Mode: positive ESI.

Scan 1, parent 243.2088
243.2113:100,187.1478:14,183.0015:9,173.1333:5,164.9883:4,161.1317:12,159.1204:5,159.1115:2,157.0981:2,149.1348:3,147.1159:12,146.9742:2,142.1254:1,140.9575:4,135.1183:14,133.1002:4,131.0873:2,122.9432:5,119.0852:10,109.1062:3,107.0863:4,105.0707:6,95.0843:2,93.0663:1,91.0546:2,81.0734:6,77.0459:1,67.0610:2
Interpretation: Fragments with one fitting formula: 119.0852 C9H11+, 107.0863 C8H11+. No confident formula. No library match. RT 10.5 min.

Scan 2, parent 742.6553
742.6504:62 "C51H84NO2+ (precursor)",397.3823:100 "C29H49+",369.3501:28 "C27H45+"
Interpretation: [M+NH4]+ of C51H80O2; probably SE 29:1/22:6, CCC=CCC=CCC=CCC=CCC=CCC=CCCC(=O)OC1CCC2(C)C(=CCC3C2CCC2(C)C(C(C)CCC(CC)C(C)C)CCC32)C1 or a near isomer. Confidence 0.70. RT 10.7 min.
Ranked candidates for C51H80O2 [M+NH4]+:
SE 29:1/22:6, CCC=CCC=CCC=CCC=CCC=CCC=CCCC(=O)OC1CCC2(C)C(=CCC3C2CCC2(C)C(C(C)CCC(CC)C(C)C)CCC32)C1, p=0.70
other, p=0.30

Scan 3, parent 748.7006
748.6940:100 "C51H90NO2+ (precursor)",380.2179:2,379.2132:4,370.3545:15,369.3530:7 "C27H45+",320.1981:5,319.1946:8,184.0756:1,100.1114:33,83.0864:2 "C6H11+"
Interpretation: Tentative composition C51H90NO2+. Confidence 0.43. RT 10.7 min.

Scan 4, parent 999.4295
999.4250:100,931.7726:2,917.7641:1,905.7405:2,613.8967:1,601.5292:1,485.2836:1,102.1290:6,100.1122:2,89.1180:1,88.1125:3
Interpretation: Fragments with one fitting formula: 102.1290 C6H16N+, 100.1122 C6H14N+, 88.1125 C5H14N+. No confident formula. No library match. RT 10.4 min.

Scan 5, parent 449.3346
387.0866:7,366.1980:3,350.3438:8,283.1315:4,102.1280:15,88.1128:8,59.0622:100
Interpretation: Fragments with one fitting formula: 102.1280 C6H16N+, 88.1128 C5H14N+. No confident formula. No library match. RT 11.2 min.

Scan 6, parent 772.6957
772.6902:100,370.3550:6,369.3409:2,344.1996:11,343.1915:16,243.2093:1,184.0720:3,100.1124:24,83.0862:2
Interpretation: Fragments with one fitting formula: 100.1124 C6H14N+, 83.0862 C6H11+. No confident formula. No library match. RT 10.6 min.

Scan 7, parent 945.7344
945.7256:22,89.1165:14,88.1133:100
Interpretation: The ion is C59H102KO6+. Another ion of the same compound would help confirm this. RT 10.3 min.

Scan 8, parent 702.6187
702.6181:71 "C48H80NO2+ (precursor)",685.5885:4 "C48H77O2+ (NH3 lost)",383.3669:100 "C28H47+",381.3508:63 "C28H45+",369.3516:41 "C27H45+",297.2580:5 "C22H33+",257.2246:4,161.1326:4 "C12H17+",147.1168:4
Interpretation: [M+NH4]+ of C48H76O2; a weak lead is SE 28:1/20:5, CCC=CCC=CCC=CCC=CCC=CCCCC(=O)OC1CCC2(C)C(=CCC3C2CCC2(C)C(C(C)CCC(C)C(C)C)CCC32)C1 or something close to it. Class: Steroids and steroid derivatives. Confidence 0.56. RT 10.5 min.
Ranked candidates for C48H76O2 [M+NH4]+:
SE 28:1/20:5, CCC=CCC=CCC=CCC=CCC=CCCCC(=O)OC1CCC2(C)C(=CCC3C2CCC2(C)C(C(C)CCC(C)C(C)C)CCC32)C1, p=0.56
other, p=0.44

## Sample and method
Species: Rattus norvegicus
Run details: method: RP LC-QTOF; time: 14 week of age; sex: Male; treatment: untrained control; material: plasma; strain: low capacity runner (LCR)
Data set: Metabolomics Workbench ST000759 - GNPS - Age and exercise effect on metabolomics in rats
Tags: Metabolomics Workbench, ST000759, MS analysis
